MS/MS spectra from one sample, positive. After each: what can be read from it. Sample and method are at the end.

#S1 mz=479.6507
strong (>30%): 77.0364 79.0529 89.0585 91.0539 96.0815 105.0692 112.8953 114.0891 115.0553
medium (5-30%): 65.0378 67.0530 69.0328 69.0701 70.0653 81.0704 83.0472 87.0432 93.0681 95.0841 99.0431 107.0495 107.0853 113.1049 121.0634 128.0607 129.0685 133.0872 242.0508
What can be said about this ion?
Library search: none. No formula scored well. Fragments with one fitting formula: 107.0853 C8H11+, 107.0495 C7H7O+, 91.0539 C7H7+, 70.0653 C4H8N+, 69.0701 C5H9+. Possible markers: 91.0539 (benzyl or tropylium), 70.0653 (proline immonium). It comes off at 3.8 min.

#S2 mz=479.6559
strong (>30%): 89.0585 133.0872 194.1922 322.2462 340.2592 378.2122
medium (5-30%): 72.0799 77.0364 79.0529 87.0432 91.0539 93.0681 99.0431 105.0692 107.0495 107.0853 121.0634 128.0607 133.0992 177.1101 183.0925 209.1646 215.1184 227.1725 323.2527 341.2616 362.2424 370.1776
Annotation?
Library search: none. No formula scored well. Fragments with one fitting formula: 107.0853 C8H11+, 107.0495 C7H7O+, 91.0539 C7H7+. Possible markers: 91.0539 (benzyl or tropylium). It comes off at 3.8 min.

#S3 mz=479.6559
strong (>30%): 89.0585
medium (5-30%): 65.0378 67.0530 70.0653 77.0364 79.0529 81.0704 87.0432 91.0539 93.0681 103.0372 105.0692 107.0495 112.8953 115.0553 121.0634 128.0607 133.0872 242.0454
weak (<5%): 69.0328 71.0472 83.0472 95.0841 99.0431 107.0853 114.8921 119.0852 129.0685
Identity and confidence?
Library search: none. No formula scored well. Fragments with one fitting formula: 107.0495 C7H7O+, 91.0539 C7H7+, 70.0653 C4H8N+. Possible markers: 91.0539 (benzyl or tropylium). It comes off at 3.8 min.

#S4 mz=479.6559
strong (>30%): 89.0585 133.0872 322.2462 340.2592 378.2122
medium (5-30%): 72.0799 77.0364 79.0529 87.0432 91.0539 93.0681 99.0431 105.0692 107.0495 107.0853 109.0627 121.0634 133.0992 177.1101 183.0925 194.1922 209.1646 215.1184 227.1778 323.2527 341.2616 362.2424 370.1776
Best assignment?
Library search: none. No formula scored well. Fragments with one fitting formula: 107.0853 C8H11+, 107.0495 C7H7O+, 91.0539 C7H7+. Possible markers: 91.0539 (benzyl or tropylium). It comes off at 3.8 min.

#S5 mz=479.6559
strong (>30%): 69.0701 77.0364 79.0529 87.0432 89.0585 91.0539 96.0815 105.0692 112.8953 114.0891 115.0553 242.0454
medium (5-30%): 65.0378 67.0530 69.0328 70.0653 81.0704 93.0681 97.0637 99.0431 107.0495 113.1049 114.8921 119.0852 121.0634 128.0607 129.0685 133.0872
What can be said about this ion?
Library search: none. No formula scored well. Fragments with one fitting formula: 119.0852 C9H11+, 107.0495 C7H7O+, 91.0539 C7H7+, 70.0653 C4H8N+, 69.0701 C5H9+. Possible markers: 91.0539 (benzyl or tropylium), 70.0653 (proline immonium). It comes off at 3.8 min.

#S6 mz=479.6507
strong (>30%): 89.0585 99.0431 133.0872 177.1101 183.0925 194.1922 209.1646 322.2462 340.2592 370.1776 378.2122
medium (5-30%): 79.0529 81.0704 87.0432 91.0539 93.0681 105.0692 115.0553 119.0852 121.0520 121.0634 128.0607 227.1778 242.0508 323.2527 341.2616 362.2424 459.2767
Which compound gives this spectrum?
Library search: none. No formula scored well. Fragments with one fitting formula: 119.0852 C9H11+, 91.0539 C7H7+. Possible markers: 91.0539 (benzyl or tropylium). It comes off at 3.8 min.

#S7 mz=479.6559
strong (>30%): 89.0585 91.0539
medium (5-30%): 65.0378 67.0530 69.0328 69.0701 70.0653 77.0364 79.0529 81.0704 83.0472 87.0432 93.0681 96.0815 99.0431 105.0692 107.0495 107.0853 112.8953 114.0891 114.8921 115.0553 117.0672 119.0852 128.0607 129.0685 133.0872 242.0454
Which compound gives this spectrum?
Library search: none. No formula scored well. Fragments with one fitting formula: 119.0852 C9H11+, 107.0853 C8H11+, 107.0495 C7H7O+, 91.0539 C7H7+, 70.0653 C4H8N+, 69.0701 C5H9+. Possible markers: 91.0539 (benzyl or tropylium). It comes off at 3.8 min.

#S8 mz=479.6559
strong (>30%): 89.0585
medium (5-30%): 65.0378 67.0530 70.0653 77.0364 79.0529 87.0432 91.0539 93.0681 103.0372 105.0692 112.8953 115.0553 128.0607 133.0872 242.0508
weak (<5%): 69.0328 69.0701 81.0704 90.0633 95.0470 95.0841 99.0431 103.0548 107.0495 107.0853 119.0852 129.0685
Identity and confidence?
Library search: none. No formula scored well. Fragments with one fitting formula: 91.0539 C7H7+, 70.0653 C4H8N+. Possible markers: 91.0539 (benzyl or tropylium). It comes off at 3.8 min.

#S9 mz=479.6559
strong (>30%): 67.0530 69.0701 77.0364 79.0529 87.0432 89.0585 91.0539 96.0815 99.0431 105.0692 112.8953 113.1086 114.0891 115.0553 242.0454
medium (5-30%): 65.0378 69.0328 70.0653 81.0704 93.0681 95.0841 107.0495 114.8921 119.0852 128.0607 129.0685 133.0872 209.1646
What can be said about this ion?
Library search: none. No formula scored well. Fragments with one fitting formula: 119.0852 C9H11+, 107.0495 C7H7O+, 91.0539 C7H7+, 70.0653 C4H8N+, 69.0701 C5H9+. Possible markers: 91.0539 (benzyl or tropylium), 70.0653 (proline immonium). It comes off at 3.8 min.

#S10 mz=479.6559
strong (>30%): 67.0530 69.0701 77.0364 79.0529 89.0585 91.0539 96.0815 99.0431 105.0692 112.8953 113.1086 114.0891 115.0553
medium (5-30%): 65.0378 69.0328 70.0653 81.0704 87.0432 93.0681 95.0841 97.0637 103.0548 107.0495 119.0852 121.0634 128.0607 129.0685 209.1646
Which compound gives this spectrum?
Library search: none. No formula scored well. Fragments with one fitting formula: 119.0852 C9H11+, 107.0495 C7H7O+, 91.0539 C7H7+, 70.0653 C4H8N+, 69.0701 C5H9+. Possible markers: 91.0539 (benzyl or tropylium), 70.0653 (proline immonium). It comes off at 3.8 min.

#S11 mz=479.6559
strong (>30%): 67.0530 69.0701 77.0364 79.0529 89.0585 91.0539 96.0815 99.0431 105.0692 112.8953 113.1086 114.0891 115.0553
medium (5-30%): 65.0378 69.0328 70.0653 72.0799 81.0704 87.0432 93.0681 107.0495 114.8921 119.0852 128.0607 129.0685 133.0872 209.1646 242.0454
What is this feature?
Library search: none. No formula scored well. Fragments with one fitting formula: 119.0852 C9H11+, 107.0495 C7H7O+, 91.0539 C7H7+, 70.0653 C4H8N+, 69.0701 C5H9+. Possible markers: 91.0539 (benzyl or tropylium), 70.0653 (proline immonium). It comes off at 3.8 min.

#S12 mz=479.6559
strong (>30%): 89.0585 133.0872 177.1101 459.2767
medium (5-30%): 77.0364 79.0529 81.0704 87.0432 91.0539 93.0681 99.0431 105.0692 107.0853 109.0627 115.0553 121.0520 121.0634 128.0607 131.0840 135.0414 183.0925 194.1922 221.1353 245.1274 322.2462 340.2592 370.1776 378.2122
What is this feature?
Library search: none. No formula scored well. Fragments with one fitting formula: 107.0853 C8H11+, 91.0539 C7H7+. It comes off at 3.8 min.

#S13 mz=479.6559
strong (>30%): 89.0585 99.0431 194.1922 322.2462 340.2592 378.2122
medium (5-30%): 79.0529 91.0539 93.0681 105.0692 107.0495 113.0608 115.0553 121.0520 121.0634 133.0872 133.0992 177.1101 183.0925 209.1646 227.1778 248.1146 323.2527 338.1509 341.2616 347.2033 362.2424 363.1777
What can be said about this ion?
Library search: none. No formula scored well. Fragments with one fitting formula: 107.0495 C7H7O+, 91.0539 C7H7+. Possible markers: 91.0539 (benzyl or tropylium). It comes off at 3.8 min.

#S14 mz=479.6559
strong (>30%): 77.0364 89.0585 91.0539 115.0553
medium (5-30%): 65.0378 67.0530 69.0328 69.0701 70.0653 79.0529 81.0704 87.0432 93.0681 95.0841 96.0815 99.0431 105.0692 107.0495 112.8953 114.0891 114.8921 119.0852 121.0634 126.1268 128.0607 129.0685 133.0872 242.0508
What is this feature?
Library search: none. No formula scored well. Fragments with one fitting formula: 119.0852 C9H11+, 107.0495 C7H7O+, 91.0539 C7H7+, 70.0653 C4H8N+, 69.0701 C5H9+. Possible markers: 91.0539 (benzyl or tropylium). It comes off at 3.8 min.

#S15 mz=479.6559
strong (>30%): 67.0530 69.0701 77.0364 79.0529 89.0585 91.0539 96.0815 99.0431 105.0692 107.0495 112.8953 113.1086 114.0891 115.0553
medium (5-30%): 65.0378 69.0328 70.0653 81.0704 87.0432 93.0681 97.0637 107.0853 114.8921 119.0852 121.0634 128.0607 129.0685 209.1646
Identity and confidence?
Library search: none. No formula scored well. Fragments with one fitting formula: 119.0852 C9H11+, 107.0853 C8H11+, 107.0495 C7H7O+, 91.0539 C7H7+, 70.0653 C4H8N+, 69.0701 C5H9+. Possible markers: 91.0539 (benzyl or tropylium), 70.0653 (proline immonium). It comes off at 3.8 min.

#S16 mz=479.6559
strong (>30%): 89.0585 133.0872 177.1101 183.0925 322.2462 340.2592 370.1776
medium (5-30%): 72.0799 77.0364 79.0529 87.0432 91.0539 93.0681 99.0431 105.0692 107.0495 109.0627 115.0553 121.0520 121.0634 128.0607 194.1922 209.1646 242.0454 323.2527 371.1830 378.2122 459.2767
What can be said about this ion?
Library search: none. No formula scored well. Fragments with one fitting formula: 107.0495 C7H7O+, 91.0539 C7H7+. Possible markers: 91.0539 (benzyl or tropylium). It comes off at 3.8 min.

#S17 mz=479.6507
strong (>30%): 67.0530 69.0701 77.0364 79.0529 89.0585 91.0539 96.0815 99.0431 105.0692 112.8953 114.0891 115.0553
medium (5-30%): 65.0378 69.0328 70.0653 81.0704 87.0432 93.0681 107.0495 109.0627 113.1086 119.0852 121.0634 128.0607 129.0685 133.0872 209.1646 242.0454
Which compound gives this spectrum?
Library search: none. No formula scored well. Fragments with one fitting formula: 119.0852 C9H11+, 107.0495 C7H7O+, 91.0539 C7H7+, 70.0653 C4H8N+, 69.0701 C5H9+. Possible markers: 91.0539 (benzyl or tropylium), 70.0653 (proline immonium). It comes off at 3.8 min.

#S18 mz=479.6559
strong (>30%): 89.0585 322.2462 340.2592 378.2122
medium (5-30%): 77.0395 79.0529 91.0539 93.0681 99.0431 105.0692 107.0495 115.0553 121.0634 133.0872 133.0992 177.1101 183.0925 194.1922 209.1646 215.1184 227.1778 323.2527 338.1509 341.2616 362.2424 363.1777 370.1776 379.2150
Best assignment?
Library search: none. No formula scored well. Fragments with one fitting formula: 107.0495 C7H7O+, 91.0539 C7H7+. Possible markers: 91.0539 (benzyl or tropylium). It comes off at 3.8 min.

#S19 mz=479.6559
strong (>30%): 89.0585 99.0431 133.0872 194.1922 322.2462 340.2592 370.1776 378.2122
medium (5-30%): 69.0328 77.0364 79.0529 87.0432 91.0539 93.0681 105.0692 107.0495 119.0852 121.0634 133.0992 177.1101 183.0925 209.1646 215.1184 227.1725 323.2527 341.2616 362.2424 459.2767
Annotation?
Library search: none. No formula scored well. Fragments with one fitting formula: 119.0852 C9H11+, 107.0495 C7H7O+, 91.0539 C7H7+. Possible markers: 91.0539 (benzyl or tropylium). It comes off at 3.8 min.

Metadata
Species named by the depositors: Water
Study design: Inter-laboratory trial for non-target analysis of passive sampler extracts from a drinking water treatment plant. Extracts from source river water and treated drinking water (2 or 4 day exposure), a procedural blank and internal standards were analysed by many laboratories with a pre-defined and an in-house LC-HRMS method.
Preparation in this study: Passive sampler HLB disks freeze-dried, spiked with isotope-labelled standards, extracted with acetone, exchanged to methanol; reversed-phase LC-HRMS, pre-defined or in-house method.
Material: river water passive sampler extract
Method: in-house method, reversed-phase LC-HRMS
